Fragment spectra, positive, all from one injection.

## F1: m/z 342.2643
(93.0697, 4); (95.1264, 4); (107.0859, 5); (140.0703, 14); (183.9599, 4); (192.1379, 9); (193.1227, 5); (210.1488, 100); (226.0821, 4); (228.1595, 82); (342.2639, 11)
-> Tentative composition C19H36NO4+. Confidence 0.87. Retention time: 3.5 min.
Fragment ions: m/z 93.0697 C7H9+; m/z 107.0859 C8H11+; m/z 140.0703 C7H10NO2+; m/z 210.1488 C12H20NO2+; m/z 228.1595 C12H22NO3+; m/z 342.2639 C19H36NO4+ (precursor)

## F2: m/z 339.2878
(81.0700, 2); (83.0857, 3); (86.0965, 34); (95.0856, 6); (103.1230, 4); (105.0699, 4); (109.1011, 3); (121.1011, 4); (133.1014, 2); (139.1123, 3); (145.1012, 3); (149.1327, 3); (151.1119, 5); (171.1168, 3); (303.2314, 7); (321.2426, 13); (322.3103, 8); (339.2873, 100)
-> By mass alone: 151.1119 C10H15O+, 149.1327 C11H17+, 139.1123 C9H15O+, 133.1014 C10H13+, 121.1011 C9H13+, 109.1011 C8H13+, 105.0699 C8H9+, 103.1230 C5H15N2+, 95.0856 C7H11+, 86.0965 C5H12N+, 83.0857 C6H11+, 81.0700 C6H9+. Often a marker: 86.0965 (leucine or isoleucine immonium); isomers are possible. Retention time: 4.6 min.

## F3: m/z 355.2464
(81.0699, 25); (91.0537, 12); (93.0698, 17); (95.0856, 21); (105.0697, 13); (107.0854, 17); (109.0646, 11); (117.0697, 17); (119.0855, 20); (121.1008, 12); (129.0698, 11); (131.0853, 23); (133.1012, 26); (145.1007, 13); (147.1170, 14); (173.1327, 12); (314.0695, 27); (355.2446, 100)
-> By mass alone: 173.1327 C13H17+, 147.1170 C11H15+, 145.1007 C11H13+, 133.1012 C10H13+, 131.0853 C10H11+, 129.0698 C10H9+, 121.1008 C9H13+, 119.0855 C9H11+, 117.0697 C9H9+, 109.0646 C7H9O+, 107.0854 C8H11+, 105.0697 C8H9+, 95.0856 C7H11+, 93.0698 C7H9+, 91.0537 C7H7+, 81.0699 C6H9+. Often a marker: 91.0537 (benzyl or tropylium); isomers are possible. Retention time: 3.7 min.

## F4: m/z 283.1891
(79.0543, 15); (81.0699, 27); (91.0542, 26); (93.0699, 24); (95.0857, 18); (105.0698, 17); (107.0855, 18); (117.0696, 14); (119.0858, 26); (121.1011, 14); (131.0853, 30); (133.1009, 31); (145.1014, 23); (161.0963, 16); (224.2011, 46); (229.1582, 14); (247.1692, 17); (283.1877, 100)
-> Neutral losses: 3 H2O to 229.1582. By mass alone: 133.1009 C10H13+, 121.1011 C9H13+, 119.0858 C9H11+, 107.0855 C8H11+, 105.0698 C8H9+, 95.0857 C7H11+, 93.0699 C7H9+, 91.0542 C7H7+, 81.0699 C6H9+, 79.0543 C6H7+. Often a marker: 91.0542 (benzyl or tropylium); isomers are possible. Retention time: 3.7 min.

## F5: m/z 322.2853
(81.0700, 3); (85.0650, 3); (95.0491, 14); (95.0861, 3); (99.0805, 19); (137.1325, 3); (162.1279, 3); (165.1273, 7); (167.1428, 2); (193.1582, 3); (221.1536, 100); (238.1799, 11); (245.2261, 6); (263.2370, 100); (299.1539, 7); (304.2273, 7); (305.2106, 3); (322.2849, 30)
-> Composition C19H36N3O+; not identified further. This scan alone may not settle the call. Confidence 0.93. Retention time: 4.6 min.
Fragment ions: m/z 95.0491 C6H7O+; m/z 99.0805 C6H11O+; m/z 165.1273 C11H17O+; m/z 245.2261 C18H29+ loss of CH7N3O; m/z 263.2370 C18H31O+ loss of CH5N3; m/z 322.2849 C19H36N3O+ (precursor)

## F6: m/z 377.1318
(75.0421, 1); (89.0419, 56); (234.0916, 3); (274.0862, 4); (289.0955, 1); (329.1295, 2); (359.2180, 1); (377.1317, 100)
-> Tentative formulas, best first: C22H21N2O2S+, score 0.74. If right, neutral C22H20N2O2S, [M+H]+. Assuming C22H21N2O2S+: peaks explained: 274.0862 C18H12NO2+, 234.0916 C16H12NO+, 89.0419 C4H9S+. Retention time: 3.6 min.

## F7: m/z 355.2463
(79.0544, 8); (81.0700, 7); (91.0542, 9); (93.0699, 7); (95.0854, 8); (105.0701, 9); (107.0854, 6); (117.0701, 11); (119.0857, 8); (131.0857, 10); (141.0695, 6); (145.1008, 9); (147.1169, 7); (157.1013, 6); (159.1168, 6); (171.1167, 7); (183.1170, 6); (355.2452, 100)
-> By mass alone: 171.1167 C13H15+, 159.1168 C12H15+, 157.1013 C12H13+, 147.1169 C11H15+, 145.1008 C11H13+, 141.0695 C11H9+, 131.0857 C10H11+, 119.0857 C9H11+, 117.0701 C9H9+, 107.0854 C8H11+, 105.0701 C8H9+, 95.0854 C7H11+, 93.0699 C7H9+, 91.0542 C7H7+, 81.0700 C6H9+, 79.0544 C6H7+. Often a marker: 91.0542 (benzyl or tropylium); isomers are possible. Retention time: 4.1 min.

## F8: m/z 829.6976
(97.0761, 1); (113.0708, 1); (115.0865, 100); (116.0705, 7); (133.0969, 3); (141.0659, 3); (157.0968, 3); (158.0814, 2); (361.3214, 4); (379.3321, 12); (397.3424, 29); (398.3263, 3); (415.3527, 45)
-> Tentative composition C46H93N4O8+. This ion alone may not settle the call. Confidence 0.58. Retention time: 4.7 min.
Fragment ions: m/z 115.0865 C5H11N2O+; m/z 116.0705 C5H10NO2+; m/z 379.3321 C23H43N2O2+; m/z 397.3424 C23H45N2O3+; m/z 415.3527 C23H47N2O4+

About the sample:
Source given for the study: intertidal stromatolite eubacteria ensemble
MS platform: Q Exactive
Preparation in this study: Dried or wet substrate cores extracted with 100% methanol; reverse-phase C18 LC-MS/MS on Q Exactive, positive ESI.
Setting: Middle of pool
Time: day 2
Extract: methanol (100%)
Method: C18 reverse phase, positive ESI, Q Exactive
Core depth: top
Material: stromatolite substrate core
Study: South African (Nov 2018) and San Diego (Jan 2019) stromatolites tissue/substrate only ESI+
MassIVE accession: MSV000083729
